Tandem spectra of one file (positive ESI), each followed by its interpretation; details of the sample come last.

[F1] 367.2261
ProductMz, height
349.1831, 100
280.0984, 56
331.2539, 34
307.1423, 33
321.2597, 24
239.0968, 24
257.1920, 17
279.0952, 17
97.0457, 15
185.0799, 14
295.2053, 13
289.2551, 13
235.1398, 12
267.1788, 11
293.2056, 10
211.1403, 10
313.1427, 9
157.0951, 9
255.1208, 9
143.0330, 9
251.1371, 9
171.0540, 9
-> Composition C24H31O3+; not identified further. This scan alone may not settle the call. Much of the strong signal is not assigned to this ion. Retention time: 3.5 min.

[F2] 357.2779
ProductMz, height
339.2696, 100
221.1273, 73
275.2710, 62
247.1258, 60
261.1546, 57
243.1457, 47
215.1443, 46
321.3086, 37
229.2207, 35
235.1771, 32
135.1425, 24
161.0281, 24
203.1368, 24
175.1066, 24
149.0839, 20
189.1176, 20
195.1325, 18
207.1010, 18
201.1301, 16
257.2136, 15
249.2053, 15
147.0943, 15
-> Best ion formula, uncertain: C24H37O2+. Much of the strong signal is not assigned to this ion. Retention time: 3.8 min.

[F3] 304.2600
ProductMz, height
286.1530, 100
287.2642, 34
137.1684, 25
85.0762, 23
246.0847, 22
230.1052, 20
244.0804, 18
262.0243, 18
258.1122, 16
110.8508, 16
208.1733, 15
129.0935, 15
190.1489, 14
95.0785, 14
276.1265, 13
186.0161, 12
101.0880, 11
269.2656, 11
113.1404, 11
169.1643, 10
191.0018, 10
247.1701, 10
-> Best ion formula, uncertain: C18H35NNaO+. Another ion of the same compound would help confirm this. Retention time: 9.5 min.

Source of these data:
Sample origin: Homo sapiens
Acquired on: LTQ Velos ETD
Preparation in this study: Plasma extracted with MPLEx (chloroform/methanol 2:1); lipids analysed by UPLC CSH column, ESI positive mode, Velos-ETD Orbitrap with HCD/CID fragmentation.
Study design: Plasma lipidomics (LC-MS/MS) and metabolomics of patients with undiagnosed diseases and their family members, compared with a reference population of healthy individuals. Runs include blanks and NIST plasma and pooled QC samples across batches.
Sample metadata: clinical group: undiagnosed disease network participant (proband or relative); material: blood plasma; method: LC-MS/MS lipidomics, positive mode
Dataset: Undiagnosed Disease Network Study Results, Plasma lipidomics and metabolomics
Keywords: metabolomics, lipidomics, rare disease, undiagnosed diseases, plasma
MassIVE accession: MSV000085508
